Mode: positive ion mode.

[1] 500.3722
# tall
500.3727 [C29H51NNaO4+ precursor]
# medium
162.0518 [C7H9NNaO2+]
# short
465.2824
Best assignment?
Likely formula C29H51NO4 ([M+Na]+, ion C29H51NNaO4+). This ion alone may not settle the call. Confidence 0.86. Observed at 3.4 min.

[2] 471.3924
# tall
453.3846 [C30H49N2O+ loss of H2O],471.3973 [C30H51N2O2+ precursor]
# medium
195.0385,411.0477
# short
308.9251,332.8985,388.1367,411.0280,430.2950
Annotation?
Tentative composition C30H51N2O2+. This scan alone may not settle the call. Confidence 0.75. Observed at 4.4 min.

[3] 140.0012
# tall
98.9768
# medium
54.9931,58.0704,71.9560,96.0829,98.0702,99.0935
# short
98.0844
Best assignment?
Likely inorganic or metal-containing ion. Confidence 0.80. Observed at 5.0 min.

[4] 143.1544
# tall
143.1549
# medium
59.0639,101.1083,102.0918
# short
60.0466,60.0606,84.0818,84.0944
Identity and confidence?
Likely formula C8H18N2 ([M+H]+, ion C8H19N2+). Observed at 5.1 min.

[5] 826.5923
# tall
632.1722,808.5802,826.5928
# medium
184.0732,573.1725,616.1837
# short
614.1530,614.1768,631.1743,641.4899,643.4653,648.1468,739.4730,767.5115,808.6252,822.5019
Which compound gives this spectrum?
Tentative composition C46H85NO9P+. This scan alone may not settle the call. Observed at 5.1 min.

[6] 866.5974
# tall
866.5932 [C48H85NO10P+ precursor]
# medium
184.0736 [C5H15NO4P+],848.5817 [C48H83NO9P+ loss of H2O]
# short
506.3612 [C26H53NO6P+],524.3804,664.4749 [C38H67NO6P+],672.1746,672.2187,723.5595,806.5524 [C46H79O9P+•],807.5059,830.5717 [C48H81NO8P+ loss of 2 H2O],863.8387
What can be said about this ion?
Probably PC 40:6;O2, C48H84NO10P, as [M+H]+. Confidence 0.79. Observed at 5.4 min.

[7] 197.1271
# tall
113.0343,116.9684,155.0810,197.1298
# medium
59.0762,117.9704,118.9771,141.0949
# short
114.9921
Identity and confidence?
Neutral losses: C3H6 to 155.0810. By mass alone: 113.0343 C4H5N2O2+. No formula scored well. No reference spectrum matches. Observed at 5.4 min.

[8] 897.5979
# tall
184.0733 [C5H15NO4P+],703.5768
# medium
897.6036 [C48H86N2O11P+ precursor]
# short
599.5037
What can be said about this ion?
Tentative composition C48H86N2O11P+. Confidence 0.64. Observed at 5.9 min.
Possible structures for C48H82NO11P [M+NH4]+ (probability): 11% PC(20:4(8Z,11Z,14Z,17Z)/PGE1), CCC=CCC=CCC=CCC=CCCCCCCC(=O)OCC(COP(=O)([O-])OCC[N+](C)(C)C)OC(=O)CCCCCCC1C(=O)CC(O)C1C=CC(O)CCCCC; 4% PC(20:4(5Z,8Z,11Z,14Z)/PGD1), CCCCCC=CCC=CCC=CCC=CCCCC(=O)OCC(COP(=O)([O-])OCC[N+](C)(C)C)OC(=O)CCCCCCC1C(O)CC(=O)C1C=CC(O)CCCCC; 85% none of these

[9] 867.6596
# tall
867.6614 [C49H92N2O8P+ precursor]
# medium
184.0724 [C9H12O4+•],796.5818 [C45H83NO8P+ loss of C4H9N]
# short
86.0971 [C5H12N+],86.1084,784.5810 [C48H81O6P+•],796.6167 [C45H85N2O7P+•],809.5714
Best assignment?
Likely formula C49H88NO8P ([M+NH4]+, ion C49H92N2O8P+). Confidence 0.79. Observed at 6.2 min.

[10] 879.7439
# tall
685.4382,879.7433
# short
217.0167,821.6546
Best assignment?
Tentative composition C57H99O6+. Observed at 7.6 min.

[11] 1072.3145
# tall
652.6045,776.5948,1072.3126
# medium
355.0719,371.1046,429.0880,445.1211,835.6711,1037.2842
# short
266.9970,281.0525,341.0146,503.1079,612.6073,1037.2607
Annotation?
Likely siloxane background ion. This scan alone may not settle the call. Confidence 0.93. Observed at 7.7 min.

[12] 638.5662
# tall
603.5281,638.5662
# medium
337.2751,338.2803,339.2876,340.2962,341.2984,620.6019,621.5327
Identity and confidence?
Tentative composition C39H74NO5+. The selected precursor is its M+2 isotope peak. Confidence 0.68. Observed at 7.7 min.

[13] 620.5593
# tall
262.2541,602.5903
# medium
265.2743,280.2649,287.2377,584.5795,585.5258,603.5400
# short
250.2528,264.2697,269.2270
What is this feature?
Composition C39H74NO4+; not identified further. Observed at 8.1 min.

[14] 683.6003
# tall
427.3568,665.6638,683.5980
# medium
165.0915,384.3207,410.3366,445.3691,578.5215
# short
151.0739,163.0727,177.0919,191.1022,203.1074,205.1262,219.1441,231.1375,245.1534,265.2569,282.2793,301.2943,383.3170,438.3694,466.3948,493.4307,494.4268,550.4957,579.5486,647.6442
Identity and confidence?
Tentative composition C41H80NO6+. The selected precursor is its M+1 isotope peak. Observed at 8.8 min.

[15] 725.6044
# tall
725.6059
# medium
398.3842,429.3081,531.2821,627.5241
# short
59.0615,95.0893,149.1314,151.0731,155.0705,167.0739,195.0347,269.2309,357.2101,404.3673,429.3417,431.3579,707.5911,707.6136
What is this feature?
Tentative composition C45H82NaO5+. This ion alone may not settle the call. Observed at 9.1 min.

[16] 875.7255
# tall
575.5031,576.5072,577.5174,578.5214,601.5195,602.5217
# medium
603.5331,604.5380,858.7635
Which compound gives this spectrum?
Tentative composition C50H101NO8P+. The selected precursor is its M+1 isotope peak. Confidence 0.59. Observed at 9.2 min.

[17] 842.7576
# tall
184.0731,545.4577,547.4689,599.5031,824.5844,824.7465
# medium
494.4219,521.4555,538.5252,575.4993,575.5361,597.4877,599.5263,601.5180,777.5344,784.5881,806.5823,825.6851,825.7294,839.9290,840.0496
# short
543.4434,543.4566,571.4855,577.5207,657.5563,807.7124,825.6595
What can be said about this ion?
Neutral losses: NH3 to 825.7294, H2O to 824.7465. No formula scored well. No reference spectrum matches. Observed at 9.3 min.

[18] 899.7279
# tall
599.5074 [C39H67O4+],600.5079,601.5212,602.5250,882.7652
# short
263.2385,604.5410,864.7524,896.9210
Annotation?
Tentative composition C54H100NaO8+. This ion alone may not settle the call. Confidence 0.55. Observed at 9.4 min.

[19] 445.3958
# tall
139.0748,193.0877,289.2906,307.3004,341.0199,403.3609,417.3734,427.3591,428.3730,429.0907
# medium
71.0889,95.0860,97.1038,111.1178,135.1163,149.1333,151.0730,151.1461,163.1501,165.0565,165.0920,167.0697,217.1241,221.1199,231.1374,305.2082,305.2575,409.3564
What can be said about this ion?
By mass alone: 149.1333 C11H17+, 111.1178 C8H15+, 95.0860 C7H11+. No formula scored well. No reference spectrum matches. Observed at 9.6 min.

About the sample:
Species named by the depositors: Homo sapiens/Rattus norvegicus
Sample metadata: method: QTOF positive mode
Title: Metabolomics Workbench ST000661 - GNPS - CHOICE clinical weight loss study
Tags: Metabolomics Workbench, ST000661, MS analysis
